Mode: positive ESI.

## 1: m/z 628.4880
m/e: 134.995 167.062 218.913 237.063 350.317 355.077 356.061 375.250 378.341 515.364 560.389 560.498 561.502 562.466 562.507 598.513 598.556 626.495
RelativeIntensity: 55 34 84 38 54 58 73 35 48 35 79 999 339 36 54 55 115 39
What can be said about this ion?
Best ion formula, uncertain: C37H67NNaO5+. This ion alone may not settle the call. tR 9.4 min.

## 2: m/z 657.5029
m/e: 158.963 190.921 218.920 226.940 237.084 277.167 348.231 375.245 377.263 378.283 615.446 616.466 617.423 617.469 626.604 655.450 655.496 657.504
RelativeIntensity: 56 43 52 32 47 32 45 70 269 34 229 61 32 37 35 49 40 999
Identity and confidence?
Best ion formula, uncertain: C39H70NaO6+. This scan alone may not settle the call. tR 9.5 min.

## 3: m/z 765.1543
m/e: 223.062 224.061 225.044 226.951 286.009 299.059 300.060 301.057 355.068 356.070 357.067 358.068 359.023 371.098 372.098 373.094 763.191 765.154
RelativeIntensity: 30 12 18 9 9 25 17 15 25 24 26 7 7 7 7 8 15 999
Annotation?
Reads as siloxane background ion. This scan alone may not settle the call. tR 9.5 min.

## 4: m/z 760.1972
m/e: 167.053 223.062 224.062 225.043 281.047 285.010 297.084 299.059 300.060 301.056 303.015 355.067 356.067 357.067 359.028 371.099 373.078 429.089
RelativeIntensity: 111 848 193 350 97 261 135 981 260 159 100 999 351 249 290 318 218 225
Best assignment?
Reads as siloxane background ion. tR 9.5 min.

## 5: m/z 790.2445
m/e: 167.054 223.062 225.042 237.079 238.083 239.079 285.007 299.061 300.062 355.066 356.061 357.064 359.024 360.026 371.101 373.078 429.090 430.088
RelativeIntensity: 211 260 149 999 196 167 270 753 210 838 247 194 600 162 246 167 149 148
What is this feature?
Reads as siloxane background ion. tR 9.5 min.

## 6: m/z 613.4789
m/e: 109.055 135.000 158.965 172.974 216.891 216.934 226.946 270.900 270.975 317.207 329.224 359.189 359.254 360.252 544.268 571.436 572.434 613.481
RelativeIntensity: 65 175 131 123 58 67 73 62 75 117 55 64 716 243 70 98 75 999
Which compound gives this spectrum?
Best ion formula, uncertain: C39H65O5+. tR 9.6 min.
Peak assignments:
- 317.207 = C20H29O3+
- 329.224 = C25H29+
- 359.254 = C23H35O3+
- 571.436 = C36H59O5+ (C3H6 lost)
- 613.481 = C39H65O5+ (precursor)

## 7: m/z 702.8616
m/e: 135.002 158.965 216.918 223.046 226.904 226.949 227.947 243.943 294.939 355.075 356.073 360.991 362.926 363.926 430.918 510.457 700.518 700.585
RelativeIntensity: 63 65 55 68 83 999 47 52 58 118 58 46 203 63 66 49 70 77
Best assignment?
Reads as salt cluster ion (C7H14O21P2Na9+). This scan alone may not settle the call. tR 9.6 min.

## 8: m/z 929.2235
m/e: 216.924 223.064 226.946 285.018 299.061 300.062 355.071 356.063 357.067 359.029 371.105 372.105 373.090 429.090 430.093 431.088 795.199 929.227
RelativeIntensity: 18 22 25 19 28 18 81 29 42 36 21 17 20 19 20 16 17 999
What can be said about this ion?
Reads as siloxane background ion. This scan alone may not settle the call. tR 9.6 min.

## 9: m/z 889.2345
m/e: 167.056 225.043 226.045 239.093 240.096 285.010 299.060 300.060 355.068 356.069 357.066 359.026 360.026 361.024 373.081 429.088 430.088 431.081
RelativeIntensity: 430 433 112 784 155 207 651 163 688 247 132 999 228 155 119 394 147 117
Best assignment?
Reads as siloxane background ion. tR 9.7 min.

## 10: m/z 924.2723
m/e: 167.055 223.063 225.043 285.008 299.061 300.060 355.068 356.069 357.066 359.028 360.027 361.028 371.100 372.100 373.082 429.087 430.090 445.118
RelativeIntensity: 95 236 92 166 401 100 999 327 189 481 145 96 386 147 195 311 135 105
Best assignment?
Reads as siloxane background ion. tR 9.7 min.

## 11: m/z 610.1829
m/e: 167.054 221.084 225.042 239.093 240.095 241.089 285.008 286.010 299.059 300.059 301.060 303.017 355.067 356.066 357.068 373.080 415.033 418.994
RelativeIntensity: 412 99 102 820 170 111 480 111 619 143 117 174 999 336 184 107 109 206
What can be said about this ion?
Reads as siloxane background ion. This scan alone may not settle the call. tR 9.7 min.

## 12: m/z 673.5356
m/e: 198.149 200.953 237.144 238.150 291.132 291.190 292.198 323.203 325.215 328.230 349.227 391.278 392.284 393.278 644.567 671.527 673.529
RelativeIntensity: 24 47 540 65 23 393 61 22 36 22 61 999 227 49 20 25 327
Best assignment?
Best ion formula, uncertain: C40H74NaO6+. This scan alone may not settle the call. tR 9.7 min.
Peak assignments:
- 237.144 = C12H22NaO3+
- 291.190 = C16H28NaO3+
- 391.278 = C22H40NaO4+
- 673.529 = C40H74NaO6+ (precursor)

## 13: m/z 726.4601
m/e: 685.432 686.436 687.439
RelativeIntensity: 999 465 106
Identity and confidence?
Ranked ion formulas (unconfirmed): C35H68NO14+, score 0.10. tR 9.8 min.

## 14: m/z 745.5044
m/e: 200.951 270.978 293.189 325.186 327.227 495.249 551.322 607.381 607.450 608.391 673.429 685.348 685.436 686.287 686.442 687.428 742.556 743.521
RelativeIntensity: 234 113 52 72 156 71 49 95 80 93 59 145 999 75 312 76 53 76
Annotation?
Best ion formula, uncertain: C39H74N2O9P+. This scan alone may not settle the call. tR 9.8 min.
Peak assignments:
- 495.249 = C21H40N2O9P+
- 608.391 = C30H59NO9P+
- 685.436 = C37H66O9P+ (C2H8N2 lost)
- 687.428 = C35H64N2O9P+ (C4H10 lost)

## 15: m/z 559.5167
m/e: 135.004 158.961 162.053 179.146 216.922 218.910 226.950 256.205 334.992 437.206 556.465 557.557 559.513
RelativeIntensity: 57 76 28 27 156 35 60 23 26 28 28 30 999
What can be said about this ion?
Reads as inorganic or metal-containing ion. This scan alone may not settle the call. tR 9.8 min.

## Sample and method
Source given for the study: animalia
Acquired on: maXis
Preparation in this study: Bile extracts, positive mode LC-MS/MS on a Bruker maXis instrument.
Material: bile
Method: positive mode LC-MS/MS, maXis
Dataset: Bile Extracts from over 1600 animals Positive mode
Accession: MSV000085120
